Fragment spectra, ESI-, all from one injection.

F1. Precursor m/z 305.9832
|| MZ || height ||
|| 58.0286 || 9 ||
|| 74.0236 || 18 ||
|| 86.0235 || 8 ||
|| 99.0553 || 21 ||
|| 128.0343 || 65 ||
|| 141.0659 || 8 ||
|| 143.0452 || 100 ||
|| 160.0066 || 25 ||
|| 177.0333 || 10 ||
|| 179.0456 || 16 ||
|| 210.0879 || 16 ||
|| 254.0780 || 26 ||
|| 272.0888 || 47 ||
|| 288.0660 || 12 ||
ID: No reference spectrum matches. No confident formula. The spectrum may be mixed. RT 2.0 min. CE 40.

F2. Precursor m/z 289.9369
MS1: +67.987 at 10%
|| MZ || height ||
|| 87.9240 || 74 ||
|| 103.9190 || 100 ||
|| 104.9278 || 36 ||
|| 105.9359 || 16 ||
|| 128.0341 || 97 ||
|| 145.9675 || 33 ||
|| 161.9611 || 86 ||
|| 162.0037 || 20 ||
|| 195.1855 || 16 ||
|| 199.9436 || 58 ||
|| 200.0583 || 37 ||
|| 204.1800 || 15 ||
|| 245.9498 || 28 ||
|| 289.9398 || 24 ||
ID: Likely inorganic or metal-containing ion. Confidence 0.80. RT 2.0 min. CE 40.

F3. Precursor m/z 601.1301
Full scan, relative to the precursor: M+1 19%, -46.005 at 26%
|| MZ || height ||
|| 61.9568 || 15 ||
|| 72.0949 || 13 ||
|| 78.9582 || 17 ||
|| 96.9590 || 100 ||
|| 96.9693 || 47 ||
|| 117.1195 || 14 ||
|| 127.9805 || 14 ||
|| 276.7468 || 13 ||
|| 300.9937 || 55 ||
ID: Likely inorganic or metal-containing ion. Confidence 0.80. RT 1.9 min. CE 40.

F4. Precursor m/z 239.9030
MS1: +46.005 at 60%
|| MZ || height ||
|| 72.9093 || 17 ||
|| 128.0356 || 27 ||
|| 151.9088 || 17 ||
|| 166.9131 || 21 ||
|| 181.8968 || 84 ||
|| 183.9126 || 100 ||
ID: Likely inorganic or metal-containing ion. Confidence 0.80. RT 1.9 min. CE 40.

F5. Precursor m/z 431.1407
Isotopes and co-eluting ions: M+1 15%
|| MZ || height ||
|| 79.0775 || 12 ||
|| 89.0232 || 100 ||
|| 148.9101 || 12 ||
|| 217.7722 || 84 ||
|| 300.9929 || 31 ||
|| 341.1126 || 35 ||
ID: Best ion formula, uncertain: C15H27O14-. A better scan would help confirm this. Much of the strong signal is not assigned to this ion. RT 1.9 min. CE 40.

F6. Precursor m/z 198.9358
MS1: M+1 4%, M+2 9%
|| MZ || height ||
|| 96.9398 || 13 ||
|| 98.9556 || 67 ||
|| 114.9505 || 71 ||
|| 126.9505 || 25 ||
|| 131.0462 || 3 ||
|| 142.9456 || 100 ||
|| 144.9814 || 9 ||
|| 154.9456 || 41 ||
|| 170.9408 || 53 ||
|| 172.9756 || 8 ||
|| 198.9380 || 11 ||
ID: Likely inorganic or metal-containing ion. Confidence 0.80. RT 2.0 min. CE 40.

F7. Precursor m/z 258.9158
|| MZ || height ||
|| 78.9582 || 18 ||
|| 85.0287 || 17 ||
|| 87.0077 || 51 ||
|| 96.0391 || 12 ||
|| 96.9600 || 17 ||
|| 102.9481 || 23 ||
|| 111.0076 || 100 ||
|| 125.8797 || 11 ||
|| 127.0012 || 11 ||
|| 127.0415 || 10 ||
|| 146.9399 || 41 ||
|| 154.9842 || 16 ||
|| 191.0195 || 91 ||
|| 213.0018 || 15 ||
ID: Likely inorganic or metal-containing ion. A better scan would help confirm this. Confidence 0.78. The spectrum may be mixed. RT 2.0 min. CE 40.

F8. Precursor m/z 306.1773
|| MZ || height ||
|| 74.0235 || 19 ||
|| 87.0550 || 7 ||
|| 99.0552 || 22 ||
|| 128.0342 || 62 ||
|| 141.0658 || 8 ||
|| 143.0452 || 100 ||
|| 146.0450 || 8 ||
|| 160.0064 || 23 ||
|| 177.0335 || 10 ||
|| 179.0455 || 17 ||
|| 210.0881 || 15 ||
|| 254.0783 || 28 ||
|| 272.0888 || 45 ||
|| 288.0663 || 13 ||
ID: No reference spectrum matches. No confident formula. The spectrum may be mixed. RT 2.0 min. CE 40.

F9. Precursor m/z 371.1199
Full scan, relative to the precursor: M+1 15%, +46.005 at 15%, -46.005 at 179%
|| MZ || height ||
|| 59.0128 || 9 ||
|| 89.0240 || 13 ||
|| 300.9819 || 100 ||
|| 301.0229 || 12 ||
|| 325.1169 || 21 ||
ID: Best ion formula, uncertain: C13H23O12-. This ion alone may not settle the call. Much of the strong signal is not assigned to this ion. RT 1.9 min. CE 40.

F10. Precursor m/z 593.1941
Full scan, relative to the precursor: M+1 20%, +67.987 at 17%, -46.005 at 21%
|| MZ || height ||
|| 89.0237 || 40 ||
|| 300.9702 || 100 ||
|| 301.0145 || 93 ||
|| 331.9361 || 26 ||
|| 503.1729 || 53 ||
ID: Best ion formula, uncertain: C21H37O19-. A better scan would help confirm this. RT 1.9 min. CE 40.

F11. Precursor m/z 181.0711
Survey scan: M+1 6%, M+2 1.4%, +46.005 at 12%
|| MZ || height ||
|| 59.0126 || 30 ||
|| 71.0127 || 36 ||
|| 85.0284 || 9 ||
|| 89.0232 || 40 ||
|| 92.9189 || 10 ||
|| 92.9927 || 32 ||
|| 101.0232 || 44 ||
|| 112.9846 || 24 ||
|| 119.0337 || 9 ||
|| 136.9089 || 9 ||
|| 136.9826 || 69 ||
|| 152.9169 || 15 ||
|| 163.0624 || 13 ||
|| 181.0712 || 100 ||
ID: Peaks explained: 101.0232 C4H5O3-, 89.0232 C3H5O3-, 71.0127 C3H3O2-, 59.0126 C2H3O2-. The ion is C6H13O6-. RT 2.0 min. CE 40.

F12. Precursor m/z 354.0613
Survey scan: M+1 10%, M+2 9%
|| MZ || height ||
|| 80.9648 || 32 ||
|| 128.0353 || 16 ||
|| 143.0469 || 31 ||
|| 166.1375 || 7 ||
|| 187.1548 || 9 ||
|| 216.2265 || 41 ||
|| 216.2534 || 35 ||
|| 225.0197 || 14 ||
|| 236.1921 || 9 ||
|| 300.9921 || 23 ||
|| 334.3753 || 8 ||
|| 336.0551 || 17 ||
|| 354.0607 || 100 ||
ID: Best ion formula, uncertain: C10H16N3O9S-. RT 2.0 min. CE 40.

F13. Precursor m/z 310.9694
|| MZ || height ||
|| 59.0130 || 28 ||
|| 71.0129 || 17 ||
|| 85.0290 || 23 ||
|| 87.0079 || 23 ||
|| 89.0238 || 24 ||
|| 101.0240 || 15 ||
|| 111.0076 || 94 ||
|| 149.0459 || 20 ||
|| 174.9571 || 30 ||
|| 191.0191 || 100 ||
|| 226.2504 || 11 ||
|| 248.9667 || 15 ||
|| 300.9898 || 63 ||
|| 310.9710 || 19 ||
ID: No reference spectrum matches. No confident formula. The spectrum may be mixed. RT 1.9 min. CE 40.

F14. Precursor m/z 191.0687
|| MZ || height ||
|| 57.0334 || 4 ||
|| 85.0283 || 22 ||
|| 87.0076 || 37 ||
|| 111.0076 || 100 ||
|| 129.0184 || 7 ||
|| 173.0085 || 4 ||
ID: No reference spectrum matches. No confident formula. The spectrum may be mixed. RT 2.0 min. CE 40.

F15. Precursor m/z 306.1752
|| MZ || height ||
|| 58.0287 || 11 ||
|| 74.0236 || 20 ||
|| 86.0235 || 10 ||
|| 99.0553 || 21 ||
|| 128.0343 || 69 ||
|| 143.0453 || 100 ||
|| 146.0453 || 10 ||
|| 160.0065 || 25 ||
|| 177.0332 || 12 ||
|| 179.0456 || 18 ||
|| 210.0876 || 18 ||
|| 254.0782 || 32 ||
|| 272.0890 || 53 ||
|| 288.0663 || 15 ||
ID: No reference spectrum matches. No confident formula. The spectrum may be mixed. RT 2.0 min. CE 40.

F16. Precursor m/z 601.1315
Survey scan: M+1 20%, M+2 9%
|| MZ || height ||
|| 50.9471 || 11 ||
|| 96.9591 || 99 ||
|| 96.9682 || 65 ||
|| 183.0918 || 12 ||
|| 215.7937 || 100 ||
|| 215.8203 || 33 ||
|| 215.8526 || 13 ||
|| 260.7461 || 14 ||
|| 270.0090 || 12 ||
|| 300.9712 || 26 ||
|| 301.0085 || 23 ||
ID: Likely inorganic or metal-containing ion. Confidence 0.65. RT 1.9 min. CE 40.

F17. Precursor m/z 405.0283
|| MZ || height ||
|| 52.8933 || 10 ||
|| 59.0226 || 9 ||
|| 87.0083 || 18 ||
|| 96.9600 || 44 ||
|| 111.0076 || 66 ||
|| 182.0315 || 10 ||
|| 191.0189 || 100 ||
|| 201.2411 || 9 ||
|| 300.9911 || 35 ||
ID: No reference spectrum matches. Candidate ion formulas, none certain: C10H17N2O11S2- (score 0.46, explains 81%). RT 1.9 min. CE 40.

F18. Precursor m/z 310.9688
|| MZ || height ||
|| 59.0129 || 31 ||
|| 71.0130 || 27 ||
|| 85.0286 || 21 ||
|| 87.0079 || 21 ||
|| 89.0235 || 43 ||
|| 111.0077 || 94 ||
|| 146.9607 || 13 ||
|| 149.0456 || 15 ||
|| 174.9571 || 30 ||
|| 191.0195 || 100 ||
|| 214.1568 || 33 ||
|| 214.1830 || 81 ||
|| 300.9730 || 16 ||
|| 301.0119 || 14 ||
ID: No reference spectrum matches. No confident formula. The spectrum may be mixed. RT 2.0 min. CE 40.

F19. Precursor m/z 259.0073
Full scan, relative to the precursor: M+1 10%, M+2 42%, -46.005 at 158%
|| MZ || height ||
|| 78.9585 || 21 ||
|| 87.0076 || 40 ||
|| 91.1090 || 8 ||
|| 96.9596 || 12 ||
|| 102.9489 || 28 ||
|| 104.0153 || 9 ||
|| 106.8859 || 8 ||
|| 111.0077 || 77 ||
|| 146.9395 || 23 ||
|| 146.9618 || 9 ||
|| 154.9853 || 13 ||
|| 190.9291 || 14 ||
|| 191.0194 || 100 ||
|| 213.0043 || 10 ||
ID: The ion is C7H8NaO9-. This ion alone may not settle the call. RT 2.0 min. CE 40.

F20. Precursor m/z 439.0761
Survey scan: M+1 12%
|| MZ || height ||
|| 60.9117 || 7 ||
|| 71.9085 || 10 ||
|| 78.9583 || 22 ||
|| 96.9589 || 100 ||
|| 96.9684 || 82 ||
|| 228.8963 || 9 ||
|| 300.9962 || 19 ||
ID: Likely inorganic or metal-containing ion. A better scan would help confirm this. Confidence 0.78. RT 2.0 min. CE 40.

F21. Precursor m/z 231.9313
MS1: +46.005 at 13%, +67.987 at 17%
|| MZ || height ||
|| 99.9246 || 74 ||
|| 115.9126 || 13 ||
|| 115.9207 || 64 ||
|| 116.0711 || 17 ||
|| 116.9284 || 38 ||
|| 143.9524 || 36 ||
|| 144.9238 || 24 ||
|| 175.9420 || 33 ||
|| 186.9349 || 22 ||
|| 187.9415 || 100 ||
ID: Likely inorganic or metal-containing ion. Confidence 0.80. RT 1.9 min. CE 40.

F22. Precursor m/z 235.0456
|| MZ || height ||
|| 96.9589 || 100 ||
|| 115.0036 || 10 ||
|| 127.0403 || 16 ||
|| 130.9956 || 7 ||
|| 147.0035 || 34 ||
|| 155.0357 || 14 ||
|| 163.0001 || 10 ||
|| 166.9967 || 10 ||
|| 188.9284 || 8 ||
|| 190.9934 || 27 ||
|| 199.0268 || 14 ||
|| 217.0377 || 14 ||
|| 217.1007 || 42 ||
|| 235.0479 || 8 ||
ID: Best ion formula, uncertain: C8H11O8-. A better scan would help confirm this. Much of the strong signal is not assigned to this ion. The spectrum may be mixed. RT 1.9 min. CE 40.

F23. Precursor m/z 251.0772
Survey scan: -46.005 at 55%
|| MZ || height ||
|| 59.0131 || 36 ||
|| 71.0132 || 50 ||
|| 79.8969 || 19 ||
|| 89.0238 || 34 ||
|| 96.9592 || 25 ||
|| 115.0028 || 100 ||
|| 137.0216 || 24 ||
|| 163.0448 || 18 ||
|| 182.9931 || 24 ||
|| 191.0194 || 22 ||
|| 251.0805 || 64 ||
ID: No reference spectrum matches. Candidate ion formulas, none certain: C9H15O8- (score 0.63, explains 51%). Under C9H15O8-: assigned ions: 115.0028 C4H3O4-, 71.0132 C3H3O2-, 59.0131 C2H3O2-. Losses from the precursor: C6H10O5 to 89.0238, C6H12O6 to 71.0132. RT 1.9 min. CE 40.

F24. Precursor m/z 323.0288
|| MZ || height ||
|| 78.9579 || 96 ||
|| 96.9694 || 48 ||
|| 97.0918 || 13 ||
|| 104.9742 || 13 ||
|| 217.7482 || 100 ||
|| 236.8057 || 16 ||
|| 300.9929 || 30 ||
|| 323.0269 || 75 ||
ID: Best ion formula, uncertain: C9H12N2O9P-. The spectrum may be mixed. RT 2.0 min. CE 40.

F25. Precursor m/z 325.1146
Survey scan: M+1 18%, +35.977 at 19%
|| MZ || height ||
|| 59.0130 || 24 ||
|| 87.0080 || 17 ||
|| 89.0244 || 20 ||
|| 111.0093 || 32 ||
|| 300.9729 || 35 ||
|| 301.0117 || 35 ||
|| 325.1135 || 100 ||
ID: Best ion formula, uncertain: C12H21O10-. A better scan would help confirm this. RT 2.0 min. CE 40.

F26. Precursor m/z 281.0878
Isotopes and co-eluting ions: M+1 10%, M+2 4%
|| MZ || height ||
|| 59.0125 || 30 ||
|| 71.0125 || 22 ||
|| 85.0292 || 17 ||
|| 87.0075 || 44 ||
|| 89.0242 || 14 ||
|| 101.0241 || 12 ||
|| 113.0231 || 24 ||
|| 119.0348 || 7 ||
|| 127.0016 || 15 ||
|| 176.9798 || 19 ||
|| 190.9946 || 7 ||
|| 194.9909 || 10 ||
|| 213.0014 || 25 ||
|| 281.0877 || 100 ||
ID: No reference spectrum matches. No confident formula. Losses from the precursor: C6H10O5 to 119.0348, C6H12O6 to 101.0241. RT 1.9 min. CE 40.

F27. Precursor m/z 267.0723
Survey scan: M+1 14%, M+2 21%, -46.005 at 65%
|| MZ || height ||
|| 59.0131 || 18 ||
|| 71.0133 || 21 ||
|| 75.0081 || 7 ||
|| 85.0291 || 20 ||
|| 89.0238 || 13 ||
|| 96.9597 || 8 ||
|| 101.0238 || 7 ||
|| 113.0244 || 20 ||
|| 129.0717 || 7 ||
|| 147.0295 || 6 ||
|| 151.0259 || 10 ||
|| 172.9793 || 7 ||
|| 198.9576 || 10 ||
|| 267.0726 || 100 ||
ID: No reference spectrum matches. No confident formula. RT 1.9 min. CE 40.

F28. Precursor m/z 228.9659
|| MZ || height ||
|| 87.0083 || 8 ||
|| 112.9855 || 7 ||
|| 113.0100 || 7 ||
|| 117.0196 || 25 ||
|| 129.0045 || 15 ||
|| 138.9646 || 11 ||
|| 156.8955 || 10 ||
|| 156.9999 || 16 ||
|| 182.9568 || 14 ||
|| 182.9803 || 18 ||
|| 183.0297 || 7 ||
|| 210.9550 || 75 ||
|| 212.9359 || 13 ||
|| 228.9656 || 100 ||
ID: Likely inorganic or metal-containing ion. Confidence 0.80. The spectrum may be mixed. RT 2.0 min. CE 40.

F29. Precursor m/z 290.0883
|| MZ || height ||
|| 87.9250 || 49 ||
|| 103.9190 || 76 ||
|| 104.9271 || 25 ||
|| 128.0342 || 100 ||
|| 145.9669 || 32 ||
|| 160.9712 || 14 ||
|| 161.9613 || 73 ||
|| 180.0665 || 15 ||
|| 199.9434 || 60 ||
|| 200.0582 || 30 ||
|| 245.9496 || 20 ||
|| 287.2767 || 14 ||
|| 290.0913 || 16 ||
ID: Main product ions: 160.9712 C4HO7-, 128.0342 C5H6NO3-. Likely formula C11H17NO8 ([M-H]-, ion C11H16NO8-). Much of the strong signal is not assigned to this ion. The spectrum may be mixed. RT 2.0 min. CE 40.

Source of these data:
Species: Triticum aestivum
MS platform: Thermo Q Exactive HF-X Orbitrap
Preparation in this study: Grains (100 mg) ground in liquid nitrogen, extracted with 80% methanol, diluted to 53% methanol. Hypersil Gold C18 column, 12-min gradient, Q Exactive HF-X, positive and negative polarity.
Run details: method: negative polarity, C18; strain: Zhengmai 7698; material: grain; extract: 80% methanol; cultivar: ZM7698
Study: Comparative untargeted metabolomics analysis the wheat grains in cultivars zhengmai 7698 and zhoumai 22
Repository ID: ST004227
